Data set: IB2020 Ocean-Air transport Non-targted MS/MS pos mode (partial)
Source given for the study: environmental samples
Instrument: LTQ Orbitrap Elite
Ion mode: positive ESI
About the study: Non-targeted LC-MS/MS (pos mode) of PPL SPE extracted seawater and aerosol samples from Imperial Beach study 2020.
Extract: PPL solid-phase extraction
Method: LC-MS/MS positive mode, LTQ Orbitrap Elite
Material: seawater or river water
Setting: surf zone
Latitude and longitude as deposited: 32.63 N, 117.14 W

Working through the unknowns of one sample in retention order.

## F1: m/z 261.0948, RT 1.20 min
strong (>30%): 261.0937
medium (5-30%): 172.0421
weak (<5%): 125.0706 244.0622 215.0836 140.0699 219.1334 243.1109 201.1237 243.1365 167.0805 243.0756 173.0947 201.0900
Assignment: Low-mass fragments fit 140.0699 C7H10NO2+, 125.0706 C6H9N2O+. Formula: undetermined. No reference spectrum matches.

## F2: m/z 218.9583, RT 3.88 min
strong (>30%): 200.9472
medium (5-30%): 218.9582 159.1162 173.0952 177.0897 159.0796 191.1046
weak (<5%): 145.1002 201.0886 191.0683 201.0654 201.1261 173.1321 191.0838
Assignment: Mass differences fit H2O to 200.9472. Formula: undetermined. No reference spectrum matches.

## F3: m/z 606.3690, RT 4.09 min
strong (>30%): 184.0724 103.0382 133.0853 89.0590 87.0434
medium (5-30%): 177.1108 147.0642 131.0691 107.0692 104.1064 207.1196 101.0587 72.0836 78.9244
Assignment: Low-mass fragments fit 133.0853 C6H13O3+, 104.1064 C5H14NO+, 103.0382 C4H7O3+, 89.0590 C4H9O2+, 87.0434 C4H7O2+. Commonly read as 133.0853 (polyethylene glycol unit), 89.0590 (polyethylene glycol unit), though other structures fit. Formula: undetermined. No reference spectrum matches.

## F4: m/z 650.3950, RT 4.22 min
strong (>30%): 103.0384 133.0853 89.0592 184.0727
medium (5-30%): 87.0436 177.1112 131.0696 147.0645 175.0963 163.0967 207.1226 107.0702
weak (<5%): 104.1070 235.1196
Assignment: Ranked ion formulas (unconfirmed): C28H60NO15+ (score 0.52, explains 89%). If right, neutral C28H56O15, [M+NH4]+. Assuming C28H60NO15+: peaks explained: 207.1226 C9H19O5+, 177.1112 C8H17O4+, 175.0963 C8H15O4+, 163.0967 C7H15O4+, 147.0645 C6H11O4+, 133.0853 C6H13O3+, 131.0696 C6H11O3+, 107.0702 C4H11O3+, 103.0384 C4H7O3+, 89.0592 C4H9O2+, 87.0436 C4H7O2+. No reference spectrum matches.

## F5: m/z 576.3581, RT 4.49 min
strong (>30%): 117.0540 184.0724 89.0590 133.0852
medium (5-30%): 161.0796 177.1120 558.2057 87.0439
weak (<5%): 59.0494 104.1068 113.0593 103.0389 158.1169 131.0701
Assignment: Low-mass fragments fit 133.0852 C6H13O3+, 117.0540 C5H9O3+, 89.0590 C4H9O2+, 87.0439 C4H7O2+. Commonly read as 133.0852 (polyethylene glycol unit), 89.0590 (polyethylene glycol unit), though other structures fit. Formula: undetermined. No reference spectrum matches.

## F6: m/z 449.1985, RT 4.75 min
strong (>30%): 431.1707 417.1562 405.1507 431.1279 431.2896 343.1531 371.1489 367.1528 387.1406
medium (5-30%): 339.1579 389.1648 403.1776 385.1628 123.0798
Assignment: Low-mass fragments fit 123.0798 C8H11O+. Formula: undetermined. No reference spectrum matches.

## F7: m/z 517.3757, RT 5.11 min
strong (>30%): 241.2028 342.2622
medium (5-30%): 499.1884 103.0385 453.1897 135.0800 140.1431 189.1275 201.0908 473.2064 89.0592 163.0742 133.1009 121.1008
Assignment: Low-mass fragments fit 140.1431 C9H18N+, 135.0800 C9H11O+, 133.1009 C10H13+, 121.1008 C9H13+, 103.0385 C4H7O3+, 89.0592 C4H9O2+. Formula: undetermined. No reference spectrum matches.

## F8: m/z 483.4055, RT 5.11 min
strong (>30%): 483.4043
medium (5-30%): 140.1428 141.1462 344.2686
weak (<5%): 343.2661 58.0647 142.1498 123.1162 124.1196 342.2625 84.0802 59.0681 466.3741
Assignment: Low-mass fragments fit 140.1428 C9H18N+, 123.1162 C9H15+, 58.0647 C3H8N+. Formula: undetermined. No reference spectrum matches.

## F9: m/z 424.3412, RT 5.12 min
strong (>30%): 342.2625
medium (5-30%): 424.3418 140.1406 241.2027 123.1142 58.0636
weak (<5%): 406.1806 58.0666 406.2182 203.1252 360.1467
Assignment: Ranked ion formulas (unconfirmed): C25H46NO4+ (score 0.25, explains 47%). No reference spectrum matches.

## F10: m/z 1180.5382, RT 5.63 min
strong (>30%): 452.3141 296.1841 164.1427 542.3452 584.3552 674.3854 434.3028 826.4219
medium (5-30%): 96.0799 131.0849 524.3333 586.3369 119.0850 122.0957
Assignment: Low-mass fragments fit 164.1427 C11H18N+, 131.0849 C10H11+, 122.0957 C8H12N+, 119.0850 C9H11+, 96.0799 C6H10N+. Formula: undetermined. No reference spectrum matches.

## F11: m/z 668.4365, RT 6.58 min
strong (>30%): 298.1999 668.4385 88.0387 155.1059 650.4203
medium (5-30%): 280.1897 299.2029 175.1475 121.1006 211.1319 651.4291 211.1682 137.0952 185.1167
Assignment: Low-mass fragments fit 155.1059 C9H15O2+, 137.0952 C9H13O+, 121.1006 C9H13+, 88.0387 C3H6NO2+. Formula: undetermined. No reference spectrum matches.

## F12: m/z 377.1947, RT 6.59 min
strong (>30%): 377.1932 [C21H29O6+ precursor]
medium (5-30%): 359.1829 [C21H27O5+ (loss of H2O)] 313.1783 [C20H25O3+ (loss of CH2O2 + H2O)] 359.1455 341.1726 [C21H25O4+ (loss of 2 H2O)] 317.1363 [C18H21O5+ (loss of C3H8O)] 331.1894 [C20H27O4+ (loss of CH2O2)]
weak (<5%): 313.1416 [C19H21O4+ (loss of C2H8O2)] 345.1302 331.1530 [C19H23O5+ (loss of C2H6O)] 299.1636 [C19H23O3+ (loss of C2H6O3)] 317.1727 [C19H25O4+ (loss of C2H4O2)] 345.1673 [C20H25O5+ (loss of CH4O)] 271.1324 [C17H19O3+]
Assignment: Ion formula probably C21H29O6+. (p = 0.89).
Ranked candidates for C21H28O6 [M+H]+: picrasin B, COC1=C(C)C2CC(=O)OC3CC4C(C)CC(O)C(=O)C4(C)C(C1=O)C32C 0.15; COC1=CC(C)C2CC3OC(=O)CC4C(C)C(=O)C(O)C(C2(C)C1=O)C34C 0.05; COC1=CC(C)C2CC3OC(=O)CC4C(C)C(O)C(=O)C(C2(C)C1=O)C34C 0.05; other 0.75

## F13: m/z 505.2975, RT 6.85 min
strong (>30%): 505.2964 [C23H46NaO10+ precursor]
weak (<5%): 487.2354 470.2780 151.0748 [C9H11O2+] 131.1171 473.1750 161.1324 [C12H17+] 123.0802 [C8H11O+] 121.1008 [C9H13+] 107.0851 [C8H11+] 153.0907 [C9H13O2+] 109.1007 [C8H13+] 165.0904 [C10H13O2+] 231.1373 [C15H19O2+]
Assignment: C23H46NaO10+; most likely C23H46O10 as [M+Na]+. No structure assigned. This ion alone may not settle the call. (p = 0.85)

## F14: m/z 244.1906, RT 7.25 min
strong (>30%): 212.1638 [C12H22NO2+ (loss of CH4O)]
medium (5-30%): 149.1323 [C11H17+ (loss of C2H9NO3)] 229.0999 167.1427 [C11H19O+ (loss of C2H7NO2)] 184.1698 [C11H22NO+ (loss of C2H4O2)] 166.1588 [C11H20N+ (loss of C2H6O3)] 220.0325 194.1541
weak (<5%): 213.1493
Assignment: C13H26NO3+; most likely C13H25NO3 as [M+H]+. No structure assigned. (p = 0.87)

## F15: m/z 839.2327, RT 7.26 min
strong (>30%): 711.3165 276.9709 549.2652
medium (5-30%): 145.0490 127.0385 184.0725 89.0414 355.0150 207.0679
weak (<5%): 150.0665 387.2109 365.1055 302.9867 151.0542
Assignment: Low-mass fragments fit 145.0490 C6H9O4+, 127.0385 C6H7O3+. Formula: undetermined. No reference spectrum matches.
